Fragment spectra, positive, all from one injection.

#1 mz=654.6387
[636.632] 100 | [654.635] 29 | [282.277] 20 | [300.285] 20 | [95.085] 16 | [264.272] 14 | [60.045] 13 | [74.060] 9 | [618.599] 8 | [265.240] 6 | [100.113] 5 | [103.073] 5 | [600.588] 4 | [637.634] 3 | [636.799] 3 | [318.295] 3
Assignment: Composition C41H84NO4+; not identified further. This scan alone may not settle the call. Retention 7.8 min.

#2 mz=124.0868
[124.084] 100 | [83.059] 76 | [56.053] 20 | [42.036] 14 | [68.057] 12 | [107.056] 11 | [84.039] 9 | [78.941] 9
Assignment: By mass alone: 83.059 C4H7N2+. Tentative formulas, best first: C6H10N3+ 0.57. Retention 7.9 min.

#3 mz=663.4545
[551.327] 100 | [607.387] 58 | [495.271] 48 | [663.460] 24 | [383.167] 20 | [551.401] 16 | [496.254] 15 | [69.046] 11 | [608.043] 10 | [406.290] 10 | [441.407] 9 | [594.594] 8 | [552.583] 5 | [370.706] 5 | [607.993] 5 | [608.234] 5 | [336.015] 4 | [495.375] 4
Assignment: Peaks explained: 607.387 C38H56O4P+, 551.327 C34H48O4P+, 441.407 C31H53O+. [M+H]+ of C42H63O4P; a weak lead is Tris(2,4-di-tert-butylphenyl)phosphate, CC(C)(C)c1ccc(OP(=O)(Oc2ccc(C(C)(C)C)cc2C(C)(C)C)Oc2ccc(C(C)(C)C)cc2C(C)(C)C)c(C(C)(C)C)c1 or something close to it. Class: Organic phosphoric acids and derivatives. (p = 0.59). Retention 7.9 min.
Ranked candidates for C42H63O4P [M+H]+: 0.47 Tris(2,4-di-tert-butylphenyl)phosphate, CC(C)(C)c1ccc(OP(=O)(Oc2ccc(C(C)(C)C)cc2C(C)(C)C)Oc2ccc(C(C)(C)C)cc2C(C)(C)C)c(C(C)(C)C)c1 | 0.53 not listed

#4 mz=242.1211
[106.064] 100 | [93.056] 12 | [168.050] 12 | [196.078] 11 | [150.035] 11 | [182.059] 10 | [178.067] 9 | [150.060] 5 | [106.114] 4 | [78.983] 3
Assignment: Mass differences fit C2H6O to 196.078. Best ion formula, uncertain: C12H20NO2S+. The call may need more than this one scan. (p = 0.74). Retention 8.0 min.

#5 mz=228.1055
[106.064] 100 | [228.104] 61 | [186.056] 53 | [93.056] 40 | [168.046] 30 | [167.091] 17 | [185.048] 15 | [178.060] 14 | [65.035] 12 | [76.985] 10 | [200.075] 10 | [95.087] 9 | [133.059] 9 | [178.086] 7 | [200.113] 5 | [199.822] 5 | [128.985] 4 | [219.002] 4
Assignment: Best ion formula, uncertain: C11H18NO2S+. The call may need more than this one scan. (p = 0.79). Retention 8.1 min.

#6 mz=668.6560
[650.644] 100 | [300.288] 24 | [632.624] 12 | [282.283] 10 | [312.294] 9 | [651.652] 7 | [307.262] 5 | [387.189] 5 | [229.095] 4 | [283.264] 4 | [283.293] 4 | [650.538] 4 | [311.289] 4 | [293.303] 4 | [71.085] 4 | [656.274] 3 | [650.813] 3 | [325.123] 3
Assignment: Composition C42H86NO4+; not identified further. Retention 8.1 min.

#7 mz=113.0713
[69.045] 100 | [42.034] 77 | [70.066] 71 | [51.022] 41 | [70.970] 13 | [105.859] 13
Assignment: Mass differences fit HNCO to 70.066. Best ion formula, uncertain: C5H9N2O+. (p = 0.50). Retention 8.2 min.
Ranked candidates for C5H8N2O [M+H]+: 0.11 OCCn1ccnc1 | 0.89 not listed

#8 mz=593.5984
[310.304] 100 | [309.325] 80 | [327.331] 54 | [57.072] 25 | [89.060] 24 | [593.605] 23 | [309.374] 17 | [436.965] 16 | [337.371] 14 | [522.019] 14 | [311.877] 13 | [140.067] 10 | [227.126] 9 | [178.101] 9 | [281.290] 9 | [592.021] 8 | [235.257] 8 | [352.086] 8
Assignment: Best ion formula, uncertain: C38H77N2O2+. Some main peaks are unassigned, so the spectrum may be mixed. Retention 8.3 min.

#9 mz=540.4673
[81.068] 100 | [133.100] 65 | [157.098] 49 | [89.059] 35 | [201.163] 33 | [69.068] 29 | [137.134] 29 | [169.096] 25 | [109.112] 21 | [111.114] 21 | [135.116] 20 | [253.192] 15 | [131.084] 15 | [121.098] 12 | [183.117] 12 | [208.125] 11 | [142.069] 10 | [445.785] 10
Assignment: By mass alone: 135.116 C10H15+, 89.059 C4H9O2+. Commonly read as 89.059 (polyethylene glycol unit), though other structures fit. Retention 8.3 min.

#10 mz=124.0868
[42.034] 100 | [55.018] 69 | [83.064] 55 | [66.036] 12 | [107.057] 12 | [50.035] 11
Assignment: Composition C6H10N3+; not identified further. This scan alone may not settle the call. Retention 8.3 min.

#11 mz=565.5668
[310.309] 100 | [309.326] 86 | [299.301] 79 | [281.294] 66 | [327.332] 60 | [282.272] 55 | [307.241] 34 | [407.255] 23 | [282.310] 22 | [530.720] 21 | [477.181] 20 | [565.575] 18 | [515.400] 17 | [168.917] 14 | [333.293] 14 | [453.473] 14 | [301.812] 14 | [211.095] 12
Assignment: Likely formula C36H72N2O2 ([M+H]+, ion C36H73N2O2+). Some main peaks are unassigned, so the spectrum may be mixed. Retention 8.4 min.

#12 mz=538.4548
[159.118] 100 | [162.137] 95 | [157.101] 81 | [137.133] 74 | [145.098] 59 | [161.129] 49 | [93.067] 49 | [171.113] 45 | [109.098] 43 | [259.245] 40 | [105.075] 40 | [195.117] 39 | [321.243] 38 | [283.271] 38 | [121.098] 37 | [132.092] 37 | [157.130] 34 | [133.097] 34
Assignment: By mass alone: 157.101 C12H13+, 133.097 C5H13N2O2+. Retention 8.4 min.

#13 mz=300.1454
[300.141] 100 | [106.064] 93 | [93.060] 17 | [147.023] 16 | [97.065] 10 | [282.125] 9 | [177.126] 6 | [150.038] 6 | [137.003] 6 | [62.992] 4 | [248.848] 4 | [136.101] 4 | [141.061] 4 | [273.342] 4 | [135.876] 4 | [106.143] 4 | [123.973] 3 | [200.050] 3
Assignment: Mass differences fit C8H13NO5 to 97.065. By mass alone: 106.064 C7H8N+, 97.065 C6H9O+. Retention 8.5 min.

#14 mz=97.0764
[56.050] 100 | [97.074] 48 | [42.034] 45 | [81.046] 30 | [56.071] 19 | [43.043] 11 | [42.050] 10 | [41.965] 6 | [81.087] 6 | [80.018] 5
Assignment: Composition C5H9N2+; not identified further. This scan alone may not settle the call. (p = 0.96). Retention 8.6 min.

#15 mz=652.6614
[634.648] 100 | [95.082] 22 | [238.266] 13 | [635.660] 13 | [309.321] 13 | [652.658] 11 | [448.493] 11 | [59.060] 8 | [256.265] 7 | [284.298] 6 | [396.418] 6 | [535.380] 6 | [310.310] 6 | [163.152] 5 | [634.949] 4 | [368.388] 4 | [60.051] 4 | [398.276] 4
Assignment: Mass differences fit H2O to 634.648. Peaks explained: 634.648 C42H84NO2+, 396.418 C26H54NO+, 310.310 C20H40NO+. Likely formula C42H85NO3 ([M+H]+, ion C42H86NO3+). Class: Sphingolipids. (p = 0.81). Retention 8.7 min.

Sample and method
Organism or sample type: Mus musculus
Method: Q-TOF positive mode, MS/MS, CSH column
Dataset: Metabolomics Workbench ST000321 - GNPS - Effects of LGG on current drinkers gut metabolism
